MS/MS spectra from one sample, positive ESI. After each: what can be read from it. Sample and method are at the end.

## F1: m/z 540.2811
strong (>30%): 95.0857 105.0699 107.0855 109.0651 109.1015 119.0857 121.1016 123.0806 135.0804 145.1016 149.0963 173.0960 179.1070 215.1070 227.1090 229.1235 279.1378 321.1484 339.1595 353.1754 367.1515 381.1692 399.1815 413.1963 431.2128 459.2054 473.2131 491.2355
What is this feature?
Tentative composition C27H42NO10+. Estimated probability 0.53. Retention time: 586 s.
Fragment ions: 95.0857: C7H11+; 105.0699: C8H9+; 107.0855: C8H11+; 109.0651: C7H9O+; 109.1015: C8H13+; 119.0857: C9H11+; 121.1016: C9H13+; 123.0806: C8H11O+; 135.0804: C9H11O+; 145.1016: C11H13+; 149.0963: C10H13O+; 173.0960: C12H13O+; 179.1070: C11H15O2+; 215.1070: C14H15O2+; 229.1235: C15H17O2+; 279.1378: C19H19O2+; 413.1963: C24H29O6+

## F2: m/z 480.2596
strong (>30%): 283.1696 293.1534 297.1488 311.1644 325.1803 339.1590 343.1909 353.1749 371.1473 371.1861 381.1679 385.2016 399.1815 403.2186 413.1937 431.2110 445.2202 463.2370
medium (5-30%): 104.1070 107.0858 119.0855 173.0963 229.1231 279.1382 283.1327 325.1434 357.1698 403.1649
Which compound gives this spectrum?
The ion is C25H38NO8+. Retention time: 587 s.

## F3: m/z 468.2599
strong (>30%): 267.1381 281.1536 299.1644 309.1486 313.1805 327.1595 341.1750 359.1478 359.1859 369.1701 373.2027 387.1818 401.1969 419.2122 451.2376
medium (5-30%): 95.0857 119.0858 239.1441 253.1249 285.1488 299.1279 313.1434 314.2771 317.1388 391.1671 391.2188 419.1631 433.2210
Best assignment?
Likely formula C24H34O8 ([M+NH4]+, ion C24H38NO8+). Retention time: 589 s.

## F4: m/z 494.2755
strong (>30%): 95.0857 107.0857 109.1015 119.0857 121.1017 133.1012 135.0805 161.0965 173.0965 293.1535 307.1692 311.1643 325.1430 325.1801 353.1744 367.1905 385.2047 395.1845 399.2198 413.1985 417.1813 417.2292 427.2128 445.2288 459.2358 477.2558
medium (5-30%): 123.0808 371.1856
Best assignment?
Likely formula C26H36O8 ([M+NH4]+, ion C26H40NO8+). Estimated probability 0.92. Retention time: 600 s.
Fragment ions: 95.0857: C7H11+; 107.0857: C8H11+; 109.1015: C8H13+; 119.0857: C9H11+; 121.1017: C9H13+; 123.0808: C8H11O+; 133.1012: C10H13+; 135.0805: C9H11O+; 161.0965: C11H13O+; 173.0965: C12H13O+; 367.1905: C23H27O4+; 395.1845: C24H27O5+; 417.2292: C24H33O6+; 427.2128: C25H31O6+

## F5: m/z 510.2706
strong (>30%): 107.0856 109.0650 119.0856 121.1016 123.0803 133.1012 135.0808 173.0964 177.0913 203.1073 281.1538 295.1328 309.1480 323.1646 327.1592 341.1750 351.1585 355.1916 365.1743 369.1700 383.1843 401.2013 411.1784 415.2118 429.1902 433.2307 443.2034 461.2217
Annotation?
The ion is C26H40NO9+. Estimated probability 0.99. Retention time: 588 s.
Fragment ions: 107.0856: C8H11+; 109.0650: C7H9O+; 119.0856: C9H11+; 121.1016: C9H13+; 123.0803: C8H11O+; 133.1012: C10H13+; 135.0808: C9H11O+; 173.0964: C12H13O+; 177.0913: C11H13O2+; 203.1073: C13H15O2+; 365.1743: C23H25O4+; 415.2118: C24H31O6+; 429.1902: C24H29O7+; 433.2307: C20H35NO9+•

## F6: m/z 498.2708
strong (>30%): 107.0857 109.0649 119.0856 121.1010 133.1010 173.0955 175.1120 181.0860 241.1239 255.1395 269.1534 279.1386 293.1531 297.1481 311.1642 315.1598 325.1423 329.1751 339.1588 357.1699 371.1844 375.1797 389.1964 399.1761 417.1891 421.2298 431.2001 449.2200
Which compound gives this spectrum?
Tentative composition C25H40NO9+. Estimated probability 0.56. Retention time: 601 s.
Fragment ions: 107.0857: C8H11+; 109.0649: C7H9O+; 119.0856: C9H11+; 121.1010: C9H13+; 133.1010: C10H13+; 173.0955: C12H13O+; 175.1120: C12H15O+; 181.0860: C10H13O3+; 269.1534: C18H21O2+; 389.1964: C22H29O6+

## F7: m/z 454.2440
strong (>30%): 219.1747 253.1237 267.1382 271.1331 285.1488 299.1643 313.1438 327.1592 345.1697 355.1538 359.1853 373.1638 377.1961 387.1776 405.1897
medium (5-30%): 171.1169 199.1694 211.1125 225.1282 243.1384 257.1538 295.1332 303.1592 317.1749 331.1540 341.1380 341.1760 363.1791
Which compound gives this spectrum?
Likely formula C23H32O8 ([M+NH4]+, ion C23H36NO8+). Estimated probability 0.97. Retention time: 591 s.
Fragment ions: 171.1169: C13H15+; 199.1694: C12H23O2+; 211.1125: C15H15O+; 219.1747: C15H23O+; 225.1282: C16H17O+; 243.1384: C16H19O2+; 257.1538: C17H21O2+; 303.1592: C18H23O4+; 317.1749: C19H25O4+; 327.1592: C20H23O4+; 341.1380: C20H21O5+; 341.1760: C21H25O4+; 345.1697: C20H25O5+; 355.1538: C21H23O5+; 359.1853: C21H27O5+; 373.1638: C21H25O6+; 377.1961: C21H29O6+

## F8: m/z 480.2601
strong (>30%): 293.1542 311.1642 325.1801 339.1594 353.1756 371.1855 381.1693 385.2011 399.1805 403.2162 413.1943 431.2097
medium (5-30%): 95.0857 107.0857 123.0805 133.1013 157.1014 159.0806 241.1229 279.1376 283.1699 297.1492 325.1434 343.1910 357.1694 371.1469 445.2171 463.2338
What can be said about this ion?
Likely formula C25H34O8 ([M+NH4]+, ion C25H38NO8+). Estimated probability 0.97. Retention time: 593 s.
Fragment ions: 95.0857: C7H11+; 107.0857: C8H11+; 123.0805: C8H11O+; 133.1013: C10H13+; 157.1014: C12H13+; 159.0806: C11H11O+; 241.1229: C16H17O2+; 283.1699: C19H23O2+; 343.1910: C21H27O4+; 353.1756: C22H25O4+; 371.1855: C22H27O5+; 381.1693: C23H25O5+; 385.2011: C23H29O5+; 399.1805: C23H27O6+; 463.2338: C25H35O8+

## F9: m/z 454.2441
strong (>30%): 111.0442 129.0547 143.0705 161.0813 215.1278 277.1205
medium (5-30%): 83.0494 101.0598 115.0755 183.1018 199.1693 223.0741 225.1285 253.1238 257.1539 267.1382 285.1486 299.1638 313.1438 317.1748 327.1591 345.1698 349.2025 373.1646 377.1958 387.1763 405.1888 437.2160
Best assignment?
Likely formula C23H32O8 ([M+NH4]+, ion C23H36NO8+). Estimated probability 0.71. Retention time: 599 s.
Fragment ions: 83.0494: C5H7O+; 101.0598: C5H9O2+; 111.0442: C6H7O2+; 115.0755: C6H11O2+; 129.0547: C6H9O3+; 143.0705: C7H11O3+; 161.0813: C7H13O4+; 183.1018: C10H15O3+; 199.1693: C12H23O2+; 215.1278: C11H19O4+; 225.1285: C16H17O+; 257.1539: C17H21O2+; 317.1748: C19H25O4+; 327.1591: C20H23O4+; 345.1698: C20H25O5+; 349.2025: C20H29O5+; 373.1646: C21H25O6+; 377.1958: C21H29O6+; 437.2160: C23H33O8+

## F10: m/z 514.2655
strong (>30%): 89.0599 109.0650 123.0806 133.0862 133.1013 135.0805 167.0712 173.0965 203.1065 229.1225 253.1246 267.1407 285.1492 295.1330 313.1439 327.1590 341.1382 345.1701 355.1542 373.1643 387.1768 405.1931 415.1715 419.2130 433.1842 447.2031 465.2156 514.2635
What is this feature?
Likely formula C25H36O10 ([M+NH4]+, ion C25H40NO10+). Retention time: 586 s.

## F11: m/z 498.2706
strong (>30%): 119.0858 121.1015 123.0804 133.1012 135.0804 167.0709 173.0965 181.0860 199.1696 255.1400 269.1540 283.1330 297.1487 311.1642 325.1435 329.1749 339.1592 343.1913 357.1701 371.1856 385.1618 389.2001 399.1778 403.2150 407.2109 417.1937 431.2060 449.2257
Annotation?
Tentative composition C25H40NO9+. Estimated probability 0.56. Retention time: 590 s.
Fragment ions: 119.0858: C9H11+; 121.1015: C9H13+; 123.0804: C8H11O+; 133.1012: C10H13+; 135.0804: C9H11O+; 167.0709: C9H11O3+; 173.0965: C12H13O+; 181.0860: C10H13O3+; 199.1696: C12H23O2+; 269.1540: C18H21O2+; 371.1856: C22H27O5+; 407.2109: C25H29NO4+•; 431.2060: C24H31O7+

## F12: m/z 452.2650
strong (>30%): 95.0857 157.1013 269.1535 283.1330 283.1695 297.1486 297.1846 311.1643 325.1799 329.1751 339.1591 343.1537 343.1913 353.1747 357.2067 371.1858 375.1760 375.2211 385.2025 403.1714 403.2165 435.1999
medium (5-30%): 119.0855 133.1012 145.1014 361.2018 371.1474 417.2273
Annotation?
Likely formula C24H34O7 ([M+NH4]+, ion C24H38NO7+). Estimated probability 0.96. Retention time: 606 s.
Fragment ions: 95.0857: C7H11+; 119.0855: C9H11+; 133.1012: C10H13+; 145.1014: C11H13+; 157.1013: C12H13+; 325.1799: C21H25O3+; 339.1591: C21H23O4+; 343.1913: C21H27O4+; 353.1747: C22H25O4+; 357.2067: C22H29O4+; 361.2018: C21H29O5+; 371.1858: C22H27O5+; 385.2025: C23H29O5+; 417.2273: C24H33O6+

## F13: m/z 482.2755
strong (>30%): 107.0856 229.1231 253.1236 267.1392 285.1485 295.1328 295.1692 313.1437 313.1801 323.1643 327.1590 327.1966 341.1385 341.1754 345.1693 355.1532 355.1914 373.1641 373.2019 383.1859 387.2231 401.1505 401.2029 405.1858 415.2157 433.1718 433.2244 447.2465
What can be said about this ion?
Likely formula C25H36O8 ([M+NH4]+, ion C25H40NO8+). Some main peaks are unassigned, so the spectrum may be mixed. Retention time: 593 s.

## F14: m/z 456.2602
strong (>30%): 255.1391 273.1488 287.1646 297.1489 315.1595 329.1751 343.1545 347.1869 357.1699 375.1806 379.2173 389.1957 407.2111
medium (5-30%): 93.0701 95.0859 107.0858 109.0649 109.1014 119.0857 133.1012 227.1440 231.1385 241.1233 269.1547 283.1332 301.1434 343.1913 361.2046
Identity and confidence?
Likely formula C23H34O8 ([M+NH4]+, ion C23H38NO8+). Estimated probability 0.96. Retention time: 605 s.
Fragment ions: 93.0701: C7H9+; 95.0859: C7H11+; 107.0858: C8H11+; 109.0649: C7H9O+; 109.1014: C8H13+; 119.0857: C9H11+; 133.1012: C10H13+; 227.1440: C16H19O+; 231.1385: C15H19O2+; 241.1233: C16H17O2+; 329.1751: C20H25O4+; 343.1545: C20H23O5+; 343.1913: C21H27O4+; 347.1869: C20H27O5+; 357.1699: C21H25O5+; 375.1806: C21H27O6+; 389.1957: C22H29O6+

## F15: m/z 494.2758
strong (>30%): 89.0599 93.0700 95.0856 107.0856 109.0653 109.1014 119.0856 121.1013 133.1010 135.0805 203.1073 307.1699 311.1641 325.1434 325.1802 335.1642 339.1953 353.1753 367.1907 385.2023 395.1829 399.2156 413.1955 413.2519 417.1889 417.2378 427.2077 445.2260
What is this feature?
The ion is C26H40NO8+. Estimated probability 1.00. Retention time: 606 s.
Fragment ions: 89.0599: C4H9O2+; 93.0700: C7H9+; 95.0856: C7H11+; 107.0856: C8H11+; 109.0653: C7H9O+; 109.1014: C8H13+; 119.0856: C9H11+; 121.1013: C9H13+; 133.1010: C10H13+; 135.0805: C9H11O+; 203.1073: C13H15O2+; 367.1907: C23H27O4+; 385.2023: C23H29O5+; 413.1955: C24H29O6+; 417.2378: C20H35NO8+•

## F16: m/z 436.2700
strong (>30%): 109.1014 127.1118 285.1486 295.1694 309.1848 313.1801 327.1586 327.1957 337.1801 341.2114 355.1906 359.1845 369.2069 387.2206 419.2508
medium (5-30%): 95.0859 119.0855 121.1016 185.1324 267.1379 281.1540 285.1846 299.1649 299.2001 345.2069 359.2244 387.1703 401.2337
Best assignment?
Likely formula C24H34O6 ([M+NH4]+, ion C24H38NO6+). Estimated probability 0.97. Retention time: 620 s.
Fragment ions: 95.0859: C7H11+; 109.1014: C8H13+; 119.0855: C9H11+; 121.1016: C9H13+; 127.1118: C8H15O+; 185.1324: C14H17+; 285.1846: C19H25O2+; 299.2001: C20H27O2+; 309.1848: C21H25O2+; 327.1957: C21H27O3+; 337.1801: C22H25O3+; 341.2114: C22H29O3+; 345.2069: C21H29O4+; 355.1906: C22H27O4+; 359.1845: C21H27O5+; 369.2069: C23H29O4+; 401.2337: C24H33O5+

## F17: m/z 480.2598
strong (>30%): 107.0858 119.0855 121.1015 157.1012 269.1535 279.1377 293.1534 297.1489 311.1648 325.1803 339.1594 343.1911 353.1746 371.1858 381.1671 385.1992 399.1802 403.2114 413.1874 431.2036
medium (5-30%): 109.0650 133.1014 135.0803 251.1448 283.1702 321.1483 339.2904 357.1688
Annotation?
Likely formula C25H34O8 ([M+NH4]+, ion C25H38NO8+). Estimated probability 0.97. Retention time: 605 s.
Fragment ions: 107.0858: C8H11+; 109.0650: C7H9O+; 119.0855: C9H11+; 121.1015: C9H13+; 133.1014: C10H13+; 135.0803: C9H11O+; 157.1012: C12H13+; 269.1535: C18H21O2+; 283.1702: C19H23O2+; 343.1911: C21H27O4+; 353.1746: C22H25O4+; 371.1858: C22H27O5+; 399.1802: C23H27O6+; 403.2114: C23H31O6+

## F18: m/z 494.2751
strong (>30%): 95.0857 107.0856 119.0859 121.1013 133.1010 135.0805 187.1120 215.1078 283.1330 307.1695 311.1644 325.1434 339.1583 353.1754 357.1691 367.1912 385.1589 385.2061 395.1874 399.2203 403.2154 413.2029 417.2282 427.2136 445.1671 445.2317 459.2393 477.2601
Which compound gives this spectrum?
The ion is C26H40NO8+. Retention time: 591 s.

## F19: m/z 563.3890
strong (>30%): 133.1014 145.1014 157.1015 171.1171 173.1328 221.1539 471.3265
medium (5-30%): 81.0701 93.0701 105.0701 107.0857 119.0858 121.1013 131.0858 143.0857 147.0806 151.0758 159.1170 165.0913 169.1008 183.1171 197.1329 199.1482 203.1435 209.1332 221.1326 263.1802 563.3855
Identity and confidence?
Likely formula C40H50O2 ([M+H]+, ion C40H51O2+). Class: Prenol lipids. Estimated probability 0.80. Retention time: 589 s.
Fragment ions: 81.0701: C6H9+; 93.0701: C7H9+; 105.0701: C8H9+; 107.0857: C8H11+; 119.0858: C9H11+; 121.1013: C9H13+; 131.0858: C10H11+; 133.1014: C10H13+; 143.0857: C11H11+; 145.1014: C11H13+; 147.0806: C10H11O+; 151.0758: C9H11O2+; 157.1015: C12H13+; 159.1170: C12H15+; 165.0913: C10H13O2+; 169.1008: C13H13+; 171.1171: C13H15+; 173.1328: C13H17+; 183.1171: C14H15+; 197.1329: C15H17+; 199.1482: C15H19+; 203.1435: C14H19O+; 209.1332: C16H17+; 221.1326: C17H17+; 221.1539: C14H21O2+; 263.1802: C20H23+; 471.3265: C33H43O2+; 563.3855: precursor

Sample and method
Source given for the study: Ocean Environmental Samples
Mass spectrometer: Q Exactive
Study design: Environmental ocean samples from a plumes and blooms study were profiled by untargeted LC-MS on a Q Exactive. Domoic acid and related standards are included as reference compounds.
Method: Q Exactive LC-MS
Project: 220420 PlumesBlooms EnvMetabOrbi
Accession: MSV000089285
